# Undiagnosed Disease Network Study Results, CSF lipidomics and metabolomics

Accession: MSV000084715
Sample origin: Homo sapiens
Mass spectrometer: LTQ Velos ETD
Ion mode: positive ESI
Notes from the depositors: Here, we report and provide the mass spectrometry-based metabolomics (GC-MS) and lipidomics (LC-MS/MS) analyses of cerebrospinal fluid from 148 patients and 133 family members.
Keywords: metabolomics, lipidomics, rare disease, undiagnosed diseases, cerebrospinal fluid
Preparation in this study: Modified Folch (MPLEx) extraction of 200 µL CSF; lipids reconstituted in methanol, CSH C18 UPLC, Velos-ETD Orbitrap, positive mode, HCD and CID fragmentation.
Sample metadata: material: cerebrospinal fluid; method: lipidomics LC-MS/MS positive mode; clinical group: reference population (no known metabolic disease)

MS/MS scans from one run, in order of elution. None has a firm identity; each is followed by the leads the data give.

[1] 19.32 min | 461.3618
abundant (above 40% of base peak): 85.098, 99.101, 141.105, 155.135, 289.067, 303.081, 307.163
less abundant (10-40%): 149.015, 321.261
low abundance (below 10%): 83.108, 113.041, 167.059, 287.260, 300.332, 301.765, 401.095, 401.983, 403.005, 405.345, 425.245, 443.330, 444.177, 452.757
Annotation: Composition C29H49O4+; not identified further. This scan alone may not settle the call. Some main peaks are unassigned, so the spectrum may be mixed.

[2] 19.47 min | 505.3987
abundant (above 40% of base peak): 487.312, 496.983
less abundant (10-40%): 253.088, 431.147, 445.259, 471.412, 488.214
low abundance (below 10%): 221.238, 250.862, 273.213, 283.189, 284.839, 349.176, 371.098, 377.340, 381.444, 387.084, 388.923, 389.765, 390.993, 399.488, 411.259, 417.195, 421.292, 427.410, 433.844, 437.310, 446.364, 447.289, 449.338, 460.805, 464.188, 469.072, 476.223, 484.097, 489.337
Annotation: Best ion formula, uncertain: C30H53N2O4+. This scan alone may not settle the call. Some main peaks are unassigned, so the spectrum may be mixed.

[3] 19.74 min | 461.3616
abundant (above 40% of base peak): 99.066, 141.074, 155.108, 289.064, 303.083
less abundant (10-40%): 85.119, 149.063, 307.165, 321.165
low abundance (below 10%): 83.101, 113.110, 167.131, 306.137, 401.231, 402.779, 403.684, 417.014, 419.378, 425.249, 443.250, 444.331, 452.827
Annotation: Best ion formula, uncertain: C29H49O4+. This scan alone may not settle the call. Some main peaks are unassigned, so the spectrum may be mixed.

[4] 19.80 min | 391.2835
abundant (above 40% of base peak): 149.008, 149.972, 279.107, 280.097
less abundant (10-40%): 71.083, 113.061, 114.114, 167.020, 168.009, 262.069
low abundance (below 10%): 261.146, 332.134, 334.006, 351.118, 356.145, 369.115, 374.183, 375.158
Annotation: Best ion formula, uncertain: C24H39O4+. This scan alone may not settle the call. Some main peaks are unassigned, so the spectrum may be mixed.

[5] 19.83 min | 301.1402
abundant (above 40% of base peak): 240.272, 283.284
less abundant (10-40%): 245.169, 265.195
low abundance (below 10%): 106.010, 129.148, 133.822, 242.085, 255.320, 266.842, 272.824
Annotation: Composition C16H22NaO4+; not identified further. Another ion of the same compound would help confirm this.

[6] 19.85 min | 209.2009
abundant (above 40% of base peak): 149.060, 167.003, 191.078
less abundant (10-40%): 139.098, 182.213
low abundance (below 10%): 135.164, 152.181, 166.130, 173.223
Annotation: Composition C13H25N2+; not identified further. This scan alone may not settle the call. Some main peaks are unassigned, so the spectrum may be mixed.

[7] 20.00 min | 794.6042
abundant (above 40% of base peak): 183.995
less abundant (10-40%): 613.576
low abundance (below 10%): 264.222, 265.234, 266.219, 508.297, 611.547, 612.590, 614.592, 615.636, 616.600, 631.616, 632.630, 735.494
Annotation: Likely the lipid PC O-38:5 (C46H84NO7P, [M+H]+). Another ion of the same compound would help confirm this. Estimated probability 0.77.

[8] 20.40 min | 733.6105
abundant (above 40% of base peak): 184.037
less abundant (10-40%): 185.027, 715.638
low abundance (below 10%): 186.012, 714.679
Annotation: Best ion formula, uncertain: C42H86O7P+. This scan alone may not settle the call.

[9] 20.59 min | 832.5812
abundant (above 40% of base peak): 146.982 [C2H5NaO4P+], 649.517
less abundant (10-40%): 627.535, 650.521, 773.509 [C43H75NaO8P+ (loss of C3H9N)]
low abundance (below 10%): 203.180, 341.305 [C21H41O3+], 469.269, 489.238 [C25H39NaO6P+], 628.539, 774.513, 832.582 [C46H84NNaO8P+ precursor]
Annotation: Tentatively the lipid PC 38:4 (C46H84NO8P, [M+Na]+). Estimated probability 0.50.

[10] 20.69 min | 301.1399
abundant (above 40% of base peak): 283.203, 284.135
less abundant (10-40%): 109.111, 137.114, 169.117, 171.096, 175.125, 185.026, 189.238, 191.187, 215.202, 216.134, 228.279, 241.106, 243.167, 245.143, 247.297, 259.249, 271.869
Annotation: Composition C16H22NaO4+; not identified further. Another ion of the same compound would help confirm this.

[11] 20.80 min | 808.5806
abundant (above 40% of base peak): 146.982 [C2H5NaO4P+], 603.534, 625.516
less abundant (10-40%): 749.509 [C41H75NaO8P+ (loss of C3H9N)], 808.583 [C44H84NNaO8P+ precursor]
low abundance (below 10%): 95.085, 263.237, 267.268, 465.237 [C23H39NaO6P+], 469.268, 502.329, 506.359, 626.523
Annotation: Best ion formula, uncertain: C44H84NNaO8P+. Estimated probability 0.64.

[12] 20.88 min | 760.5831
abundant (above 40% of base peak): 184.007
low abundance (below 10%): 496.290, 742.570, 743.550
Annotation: Best ion formula, uncertain: C42H83NO8P+. This scan alone may not settle the call. Estimated probability 0.89.

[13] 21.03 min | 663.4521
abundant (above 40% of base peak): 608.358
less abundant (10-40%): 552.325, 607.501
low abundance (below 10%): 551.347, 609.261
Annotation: Best ion formula, uncertain: C42H64O4P+. This scan alone may not settle the call. Some main peaks are unassigned, so the spectrum may be mixed.

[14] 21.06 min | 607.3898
abundant (above 40% of base peak): 495.266 [C30H40O4P+]
less abundant (10-40%): 439.203 [C26H32O4P+], 551.329 [C34H48O4P+ (loss of C4H8)]
low abundance (below 10%): 383.141, 607.391 [C38H56O4P+ precursor]
Annotation: C38H56O4P+; most likely C38H55O4P as [M+H]+. No structure assigned. This scan alone may not settle the call. Estimated probability 0.81.
Candidates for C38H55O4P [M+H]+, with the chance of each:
- CC(C)(C)c1ccc(OP(=O)(Oc2ccc(C(C)(C)C)cc2C(C)(C)C)Oc2ccc(C(C)(C)C)cc2C(C)(C)C)cc1 (in silico), p=0.13
- (2-tert-butylphenyl) bis(2,4-ditert-butylphenyl) phosphate, CC(C)(C)c1ccc(OP(=O)(Oc2ccccc2C(C)(C)C)Oc2ccc(C(C)(C)C)cc2C(C)(C)C)c(C(C)(C)C)c1, p=0.03
- not listed, p=0.84

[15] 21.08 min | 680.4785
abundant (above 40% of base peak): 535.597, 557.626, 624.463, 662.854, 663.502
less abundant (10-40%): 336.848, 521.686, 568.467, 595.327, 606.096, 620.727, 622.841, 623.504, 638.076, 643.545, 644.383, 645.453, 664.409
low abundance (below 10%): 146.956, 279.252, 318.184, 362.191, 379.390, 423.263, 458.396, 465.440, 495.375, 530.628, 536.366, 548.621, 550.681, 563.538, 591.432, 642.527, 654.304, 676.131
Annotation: Composition C42H67NO4P+; not identified further. Another ion of the same compound would help confirm this.

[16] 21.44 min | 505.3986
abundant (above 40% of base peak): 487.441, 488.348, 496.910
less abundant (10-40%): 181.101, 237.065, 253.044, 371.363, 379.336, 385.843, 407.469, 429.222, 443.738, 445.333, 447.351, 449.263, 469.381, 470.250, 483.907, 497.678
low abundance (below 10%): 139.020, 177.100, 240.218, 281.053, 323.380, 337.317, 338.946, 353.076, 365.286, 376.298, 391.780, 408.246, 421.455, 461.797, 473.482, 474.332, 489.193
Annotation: Best ion formula, uncertain: C30H53N2O4+. This scan alone may not settle the call. Some main peaks are unassigned, so the spectrum may be mixed.
